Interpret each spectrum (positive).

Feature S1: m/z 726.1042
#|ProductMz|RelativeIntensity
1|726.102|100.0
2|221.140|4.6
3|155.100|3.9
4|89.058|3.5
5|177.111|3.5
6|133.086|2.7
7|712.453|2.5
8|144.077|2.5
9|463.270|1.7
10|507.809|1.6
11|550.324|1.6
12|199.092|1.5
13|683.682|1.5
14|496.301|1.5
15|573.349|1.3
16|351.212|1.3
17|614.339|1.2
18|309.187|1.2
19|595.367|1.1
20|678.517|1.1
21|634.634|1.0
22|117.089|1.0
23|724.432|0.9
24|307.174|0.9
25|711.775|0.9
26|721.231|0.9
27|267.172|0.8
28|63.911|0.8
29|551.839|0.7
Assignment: Formula: undetermined. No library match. Elutes at 13.1 min.

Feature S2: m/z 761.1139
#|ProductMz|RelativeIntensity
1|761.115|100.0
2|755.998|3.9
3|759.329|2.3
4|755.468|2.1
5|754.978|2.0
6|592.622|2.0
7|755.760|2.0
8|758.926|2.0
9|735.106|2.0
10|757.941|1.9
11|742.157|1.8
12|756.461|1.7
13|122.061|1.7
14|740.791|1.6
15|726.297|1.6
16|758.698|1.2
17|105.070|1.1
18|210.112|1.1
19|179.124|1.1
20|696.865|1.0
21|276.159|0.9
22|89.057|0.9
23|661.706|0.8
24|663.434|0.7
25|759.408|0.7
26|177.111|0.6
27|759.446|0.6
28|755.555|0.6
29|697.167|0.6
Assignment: Formula: undetermined. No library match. Elutes at 13.1 min.

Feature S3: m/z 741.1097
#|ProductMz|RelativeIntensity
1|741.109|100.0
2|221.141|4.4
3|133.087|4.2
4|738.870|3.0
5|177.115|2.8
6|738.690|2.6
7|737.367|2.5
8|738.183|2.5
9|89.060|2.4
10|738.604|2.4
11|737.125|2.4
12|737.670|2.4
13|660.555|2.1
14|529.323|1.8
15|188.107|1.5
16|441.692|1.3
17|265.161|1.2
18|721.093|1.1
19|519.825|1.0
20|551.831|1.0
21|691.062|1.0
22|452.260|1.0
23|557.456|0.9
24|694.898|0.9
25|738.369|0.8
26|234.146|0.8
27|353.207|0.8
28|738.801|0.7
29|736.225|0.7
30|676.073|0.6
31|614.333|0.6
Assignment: Formula: undetermined. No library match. Elutes at 13.1 min.

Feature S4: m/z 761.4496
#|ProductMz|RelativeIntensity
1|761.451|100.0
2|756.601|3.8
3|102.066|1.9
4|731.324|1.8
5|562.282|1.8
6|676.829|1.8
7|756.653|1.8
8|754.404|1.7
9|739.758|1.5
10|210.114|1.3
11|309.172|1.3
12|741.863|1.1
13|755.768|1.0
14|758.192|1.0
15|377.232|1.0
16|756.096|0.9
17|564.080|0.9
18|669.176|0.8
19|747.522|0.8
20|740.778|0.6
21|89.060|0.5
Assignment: Formula: undetermined. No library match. Elutes at 13.1 min.

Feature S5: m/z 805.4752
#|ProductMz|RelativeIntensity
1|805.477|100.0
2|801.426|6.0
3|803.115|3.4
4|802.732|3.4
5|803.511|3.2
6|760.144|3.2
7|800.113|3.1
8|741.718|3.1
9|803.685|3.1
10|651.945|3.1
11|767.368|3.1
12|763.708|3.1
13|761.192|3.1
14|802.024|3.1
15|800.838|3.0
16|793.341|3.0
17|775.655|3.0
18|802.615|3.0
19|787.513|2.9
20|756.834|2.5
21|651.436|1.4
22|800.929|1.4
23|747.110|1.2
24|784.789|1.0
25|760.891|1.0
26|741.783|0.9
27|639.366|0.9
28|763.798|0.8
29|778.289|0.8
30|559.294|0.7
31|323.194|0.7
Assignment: Tentative composition C44H69O13+. Elutes at 13.2 min.

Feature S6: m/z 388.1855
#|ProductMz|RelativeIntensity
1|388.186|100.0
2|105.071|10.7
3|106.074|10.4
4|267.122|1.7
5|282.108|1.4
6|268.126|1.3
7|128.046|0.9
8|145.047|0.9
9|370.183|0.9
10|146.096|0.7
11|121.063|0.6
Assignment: Formula candidates: C18H27N3NaO5+, score 0.12. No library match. Elutes at 13.3 min.

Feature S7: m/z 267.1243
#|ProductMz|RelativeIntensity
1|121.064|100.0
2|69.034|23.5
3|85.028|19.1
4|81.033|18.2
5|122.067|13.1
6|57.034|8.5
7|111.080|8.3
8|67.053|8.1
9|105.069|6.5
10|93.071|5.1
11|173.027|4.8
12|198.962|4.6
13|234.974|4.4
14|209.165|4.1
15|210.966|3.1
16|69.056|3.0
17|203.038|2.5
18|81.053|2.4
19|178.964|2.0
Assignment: Tentative composition C14H19O5+. This scan alone may not settle the call. Elutes at 13.4 min.
Peak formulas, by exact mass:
- 121.064 = C8H9O+
- 111.080 = C7H11O+
- 93.071 = C7H9+
- 85.028 = C4H5O2+
- 81.033 = C5H5O+
- 69.034 = C4H5O+
- 67.053 = C5H7+
- 57.034 = C3H5O+

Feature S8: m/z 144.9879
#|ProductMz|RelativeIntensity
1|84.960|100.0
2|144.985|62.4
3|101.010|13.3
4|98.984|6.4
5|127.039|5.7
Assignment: Reads as inorganic or metal-containing ion. Elutes at 13.6 min.

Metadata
Sample origin: Mus musculus
Instrument: 6545 Q-TOF LC/MS
Health: ARDS
Material: bronchoalveolar lavage fluid
Extract: chloroform-methanol-water (1:3:1)
Latitude and longitude as deposited: 40.00 N, 83.02 W
Treatment: ARDS, engineered EVs (IL4)
Dataset: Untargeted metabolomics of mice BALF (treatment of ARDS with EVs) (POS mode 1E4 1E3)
